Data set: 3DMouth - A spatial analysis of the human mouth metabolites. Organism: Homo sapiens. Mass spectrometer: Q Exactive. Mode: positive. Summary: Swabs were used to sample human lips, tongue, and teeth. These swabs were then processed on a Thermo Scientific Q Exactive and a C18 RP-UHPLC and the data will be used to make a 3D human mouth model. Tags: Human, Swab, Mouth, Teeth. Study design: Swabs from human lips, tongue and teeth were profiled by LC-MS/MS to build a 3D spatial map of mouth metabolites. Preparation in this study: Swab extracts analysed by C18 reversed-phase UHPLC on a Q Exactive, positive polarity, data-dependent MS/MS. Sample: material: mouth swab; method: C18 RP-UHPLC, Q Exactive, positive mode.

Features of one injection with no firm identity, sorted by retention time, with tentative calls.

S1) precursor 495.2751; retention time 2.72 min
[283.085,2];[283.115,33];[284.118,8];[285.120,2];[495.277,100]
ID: Ion formula C21H44NaO11+; adduct and structure open. This ion alone may not settle the call.

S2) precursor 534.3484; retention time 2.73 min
[87.045,9] [C4H7O2+];[89.060,93] [C4H9O2+];[90.063,5];[103.076,100] [C5H11O2+ from *CCOCCOC];[104.079,6];[117.091,4];[131.070,3];[133.086,60];[134.089,5];[147.101,37] [C7H15O3+ from *CCOCCOCCOC];[148.105,3];[177.112,17] [C8H17O4+];[221.138,3];[517.321,7] [C23H49O12+ (NH3 lost)];[518.326,3];[534.348,3] [C23H52NO12+ (precursor)]
ID: Likely COCCOCCOCCOCCOCCOCCOCCOCCOCCOCCOCCO (C23H48O12, [M+NH4]+). Class: Organooxygen compounds.
Chance of each structure for C23H48O12 [M+NH4]+: COCCOCCOCCOCCOCCOCCOCCOCCOCCOCCOCCO (0.77); not listed (0.23)

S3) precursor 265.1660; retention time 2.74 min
[75.100,36];[85.065,11] [C5H9O+];[88.076,10] [C4H10NO+];[89.061,9];[100.076,86] [C5H10NO+];[111.044,13] [C6H7O2+];[123.093,13] [C7H11N2+];[129.055,8];[149.071,14] [C8H9N2O+];[155.070,25];[173.081,63];[175.050,8];[179.000,18];[205.016,48];[222.053,14];[244.066,33];[248.139,51] [C13H18N3O2+ (NH3 lost)];[265.166,100] [C13H21N4O2+ (precursor)]
ID: C13H21N4O2+; most likely C13H20N4O2 as [M+H]+. No structure assigned.

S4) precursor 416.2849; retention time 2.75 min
[89.060,5] [C4H9O2+ from *COCCOC];[103.076,100] [C5H11O2+ from *CCOCCOC];[104.079,6];[133.086,4];[147.101,38] [C7H15O3+ from *CCOCCOCCOC];[148.105,3];[191.128,2];[399.259,3];[416.285,10] [C18H42NO9+ (precursor)]
ID: Likely COCCOCCOCCOCCOCCOCCOCCOCCOC (C18H38O9, [M+NH4]+). Class: Organooxygen compounds.
Chance of each structure for C18H38O9 [M+NH4]+: COCCOCCOCCOCCOCCOCCOCCOCCOC (0.79); not listed (0.21)

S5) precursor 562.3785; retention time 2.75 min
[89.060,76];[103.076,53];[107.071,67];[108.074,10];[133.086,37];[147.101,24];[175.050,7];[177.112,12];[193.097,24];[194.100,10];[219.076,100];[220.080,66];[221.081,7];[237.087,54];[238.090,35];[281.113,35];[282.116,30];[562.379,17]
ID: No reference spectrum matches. No confident formula. Low-mass fragments fit 107.071 C4H11O3+, 89.060 C4H9O2+.

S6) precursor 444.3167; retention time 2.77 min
[87.045,9] [C4H7O2+];[89.060,48] [C4H9O2+];[103.076,100] [C5H11O2+];[107.071,10] [C4H11O3+];[123.092,33];[133.086,32];[147.102,42] [C7H15O3+];[149.071,97];[166.097,12];[177.112,10] [C8H17O4+];[192.077,15];[193.097,72];[219.076,14];[234.183,17];[236.103,8];[255.134,33];[297.190,15] [C13H29O7+];[444.316,37] [C20H46NO9+ (precursor)]
ID: Tentative composition C20H46NO9+.

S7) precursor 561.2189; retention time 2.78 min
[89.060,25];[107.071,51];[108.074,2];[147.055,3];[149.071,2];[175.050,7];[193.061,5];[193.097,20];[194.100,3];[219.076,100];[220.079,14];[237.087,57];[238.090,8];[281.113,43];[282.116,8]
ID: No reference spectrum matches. No confident formula. Low-mass fragments fit 107.071 C4H11O3+, 89.060 C4H9O2+.

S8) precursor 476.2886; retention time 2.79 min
[77.006,3];[89.060,3];[95.016,10] [C2H7O2S+];[103.076,100] [C5H11O2+];[104.079,6];[109.032,4];[121.032,5] [C4H9O2S+];[135.047,7] [C5H11O2S+];[145.068,3];[147.047,32] [C6H11O2S+];[147.101,32] [C7H15O3+];[148.049,3];[165.058,4];[179.073,7] [C7H15O3S+];[191.073,17] [C8H15O3S+];[212.201,6] [C13H26NO+];[235.099,9] [C10H19O4S+];[441.251,3]
ID: Tentative composition C20H46NO9S+.

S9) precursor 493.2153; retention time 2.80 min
[103.077,2];[111.045,1] [C6H7O2+];[140.070,1];[147.103,1] [C7H15O3+];[163.029,2];[204.026,1] [C8H7NNaO4+];[246.987,1];[257.293,1];[264.995,1] [C9H6NaO8+];[274.979,1];[276.194,4] [C15H27NNaO2+];[277.202,1] [C14H29O5+];[281.227,1] [C21H29+];[283.115,5];[292.989,1] [C10H6NaO9+];[345.151,4] [C14H26NaO8+];[365.147,1];[493.215,100] [C22H34N2NaO9+ (precursor)]
ID: C22H34N2NaO9+; most likely C22H34N2O9 as [M+Na]+. No structure assigned. This ion alone may not settle the call.

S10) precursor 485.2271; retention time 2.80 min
[189.100,1];[293.137,3];[319.116,11] [C16H16N4NaO2+];[320.119,2];[337.163,2] [C17H22N4NaO2+];[338.167,1];[362.129,1];[363.142,11] [C18H20N4NaO3+];[364.146,3];[485.227,100] [C25H30N6NaO3+ (precursor)]
ID: C25H30N6NaO3+; most likely C25H30N6O3 as [M+Na]+. No structure assigned.

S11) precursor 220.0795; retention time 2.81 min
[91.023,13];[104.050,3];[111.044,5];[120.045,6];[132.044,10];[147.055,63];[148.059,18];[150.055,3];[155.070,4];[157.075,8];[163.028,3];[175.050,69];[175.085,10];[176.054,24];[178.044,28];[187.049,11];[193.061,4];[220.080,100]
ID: Ion formula C11H11N2O3+; adduct and structure open. The selected precursor is its M+1 isotope peak.

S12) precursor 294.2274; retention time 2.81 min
[83.087,7] [C6H11+];[85.066,9] [C5H9O+];[87.045,83] [C4H7O2+];[89.060,31] [C4H9O2+];[99.044,14] [C5H7O2+];[103.076,75] [C5H11O2+];[129.093,12];[133.086,30];[147.101,13] [C7H15O3+];[155.073,9];[163.050,78];[173.081,32];[177.066,13];[189.029,22];[193.100,10];[207.076,47];[249.174,9];[294.227,100] [C14H32NO5+ (precursor)]
ID: C14H32NO5+; most likely C14H28O5 as [M+NH4]+. No structure assigned. A better scan would help confirm this.

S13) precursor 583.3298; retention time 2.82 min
[303.095,12] [C9H19O11+];[304.098,2];[583.330,100] [C25H52NaO13+ (precursor)]
ID: [M+Na]+ of C25H52O13; best candidate, uncertain: COCCOCCOCCOCCOCCOCCOCCOCCOCCOCCOCCOCCO. Class: Organooxygen compounds. This ion alone may not settle the call.

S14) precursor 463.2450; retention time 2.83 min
[103.076,13] [C5H11O2+];[106.065,4] [C7H8N+];[108.068,5];[122.084,6];[123.092,100] [C7H11N2+];[124.095,10];[140.068,9];[147.102,4] [C7H15O3+];[149.071,20] [C8H9N2O+];[149.107,5] [C9H13N2+];[167.118,52] [C9H15N2O+];[168.121,6];[175.086,4];[193.097,14] [C10H13N2O2+];[271.155,16] [C15H19N4O+];[272.158,4];[315.182,12] [C17H23N4O2+];[341.161,4] [C18H21N4O3+]
ID: C25H31N6O3+; most likely C25H30N6O3 as [M+H]+. No structure assigned. Class: Benzene and substituted derivatives.

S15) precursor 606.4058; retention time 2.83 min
[87.045,10] [C4H7O2+];[89.060,80] [C4H9O2+];[90.064,4];[103.076,100] [C5H11O2+];[104.079,4];[107.072,3];[117.093,4] [C6H13O2+];[131.072,4];[133.086,68];[134.090,4];[147.102,42] [C7H15O3+];[148.107,3];[175.099,3];[177.112,23] [C8H17O4+];[221.142,3];[287.148,5] [C14H23O6+];[561.347,8] [C25H53O13+ (C2H7N lost)];[606.405,36] [C27H60NO13+ (precursor)]
ID: C27H60NO13+; most likely C27H56O13 as [M+NH4]+. No structure assigned. Class: Organooxygen compounds.
Chance of each structure for C27H56O13 [M+NH4]+: CCOCCOCCOCCOCCOCCOCCOCCOCCOCCOCCOCCOCCOC (0.40); CCCOCCOCCOCCOCCOCCOCCOCCOCCOCCOCCOCCOCCO (0.06); not listed (0.54)
